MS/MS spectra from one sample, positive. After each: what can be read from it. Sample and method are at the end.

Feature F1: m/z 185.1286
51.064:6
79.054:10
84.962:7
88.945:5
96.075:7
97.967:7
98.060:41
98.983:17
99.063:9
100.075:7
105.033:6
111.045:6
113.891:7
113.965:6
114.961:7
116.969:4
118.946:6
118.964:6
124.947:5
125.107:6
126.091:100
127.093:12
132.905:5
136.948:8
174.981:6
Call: Tentatively N-[3-(2-oxopyrrolidin-1-yl)propyl]acetamide, CC(=O)NCCCN1CCCC1=O (C9H16N2O2, [M+H]+). tR 45 s.
Chance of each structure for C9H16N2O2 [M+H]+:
70% N-[3-(2-oxopyrrolidin-1-yl)propyl]acetamide, CC(=O)NCCCN1CCCC1=O
30% not listed
Peak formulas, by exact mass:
126.091 C7H12NO+
125.107 C7H13N2+
111.045 C6H7O2+
100.075 C5H10NO+
98.060 C5H8NO+
79.054 C6H7+

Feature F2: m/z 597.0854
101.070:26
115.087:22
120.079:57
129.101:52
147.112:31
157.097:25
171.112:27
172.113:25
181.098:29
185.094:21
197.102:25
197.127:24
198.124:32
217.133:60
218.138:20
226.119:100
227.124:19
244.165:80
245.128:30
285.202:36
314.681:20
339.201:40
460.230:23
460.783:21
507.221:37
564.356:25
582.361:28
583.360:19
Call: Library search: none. Formula: undetermined. Small ions: 147.112 C6H15N2O2+, 115.087 C5H11N2O+, 101.070 C4H9N2O+. tR 232 s.

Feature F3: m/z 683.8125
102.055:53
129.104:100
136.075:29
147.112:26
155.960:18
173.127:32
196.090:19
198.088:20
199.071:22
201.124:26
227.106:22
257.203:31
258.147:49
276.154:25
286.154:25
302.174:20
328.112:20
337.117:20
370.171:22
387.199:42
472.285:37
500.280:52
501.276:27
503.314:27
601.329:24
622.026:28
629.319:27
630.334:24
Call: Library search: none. Formula: undetermined. Small ions: 147.112 C6H15N2O2+, 129.104 C6H13N2O+, 102.055 C4H8NO2+. tR 187 s.

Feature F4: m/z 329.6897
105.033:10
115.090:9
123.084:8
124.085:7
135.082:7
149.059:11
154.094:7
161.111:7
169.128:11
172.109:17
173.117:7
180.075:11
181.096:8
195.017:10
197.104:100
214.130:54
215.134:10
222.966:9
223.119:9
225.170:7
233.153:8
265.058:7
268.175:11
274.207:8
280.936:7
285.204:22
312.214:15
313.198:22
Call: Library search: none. Formula: undetermined. tR 162 s.

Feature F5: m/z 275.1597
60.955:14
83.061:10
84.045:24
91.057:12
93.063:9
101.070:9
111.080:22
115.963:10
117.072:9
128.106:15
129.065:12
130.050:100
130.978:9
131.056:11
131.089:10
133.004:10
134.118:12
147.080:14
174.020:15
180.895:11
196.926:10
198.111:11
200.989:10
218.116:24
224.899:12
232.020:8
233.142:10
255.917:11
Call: C12H23N2O5+; most likely C12H22N2O5 as [M+H]+. No structure assigned. tR 88 s.
Chance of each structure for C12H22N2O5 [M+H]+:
6% 5-amino-2-(3-hydroxyheptanoylamino)-5-oxopentanoic acid, CCCCC(O)CC(=O)NC(CCC(N)=O)C(=O)O (in silico)
5% N(2)-(3-hydroxy-3-methylhexanoyl)-glutamine, CCCC(C)(O)CC(=O)NC(CCC(N)=O)C(=O)O
89% not listed
Peak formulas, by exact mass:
147.080 C10H11O+
134.118 C6H16NO2+
130.050 C5H8NO3+
129.065 C5H9N2O2+
128.106 C7H14NO+
117.072 C9H9+
111.080 C7H11O+
101.070 C4H9N2O+
84.045 C4H6NO+
83.061 C4H7N2+

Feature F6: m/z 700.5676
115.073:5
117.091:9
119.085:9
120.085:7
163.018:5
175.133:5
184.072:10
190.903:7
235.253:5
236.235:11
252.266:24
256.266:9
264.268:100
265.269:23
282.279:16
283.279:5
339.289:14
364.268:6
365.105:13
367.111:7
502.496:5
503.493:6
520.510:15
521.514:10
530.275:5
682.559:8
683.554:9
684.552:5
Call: Tentatively the lipid HexCer 34:1;O2 (C40H77NO8, [M+H]+). tR 588 s.
Peak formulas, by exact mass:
682.559 C40H76NO7+
521.514 C38H65+
520.510 C34H66NO2+
502.496 C34H64NO+
364.268 C18H38NO6+
339.289 C21H39O3+
282.279 C18H36NO+
264.268 C18H34N+
256.266 C16H34NO+
175.133 C9H19O3+
119.085 C9H11+
117.091 C6H13O2+

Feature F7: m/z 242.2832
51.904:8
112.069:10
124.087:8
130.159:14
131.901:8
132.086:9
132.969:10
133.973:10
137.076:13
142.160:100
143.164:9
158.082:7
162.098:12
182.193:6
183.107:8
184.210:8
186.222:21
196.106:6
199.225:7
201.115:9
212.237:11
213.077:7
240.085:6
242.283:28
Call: [M]+ of C16H36N; probably Tetrabutylammonium, CCCC[N+](CCCC)(CCCC)CCCC or a near isomer. tR 739 s.
Chance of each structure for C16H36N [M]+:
42% Tetrabutylammonium, CCCC[N+](CCCC)(CCCC)CCCC
58% not listed
Peak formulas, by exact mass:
242.283 precursor
212.237 C14H30N+
186.222 C12H28N+
142.160 C9H20N+
130.159 C8H20N+

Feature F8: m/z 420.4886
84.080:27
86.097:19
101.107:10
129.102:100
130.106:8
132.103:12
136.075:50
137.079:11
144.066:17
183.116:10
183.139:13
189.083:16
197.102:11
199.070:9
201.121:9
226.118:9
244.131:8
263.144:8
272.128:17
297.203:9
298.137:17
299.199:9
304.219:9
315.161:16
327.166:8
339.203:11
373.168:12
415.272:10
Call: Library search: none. Formula: undetermined. Small ions: 101.107 C5H13N2+, 86.097 C5H12N+, 84.080 C5H10N+. Possible markers: 86.097 (leucine or isoleucine immonium), 84.080 (lysine or pipecolate immonium). tR 191 s.

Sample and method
Organism: Homo sapiens
Acquired on: maXis
Material: breast milk
Method: RPLC positive mode, maXis impact HD
Study: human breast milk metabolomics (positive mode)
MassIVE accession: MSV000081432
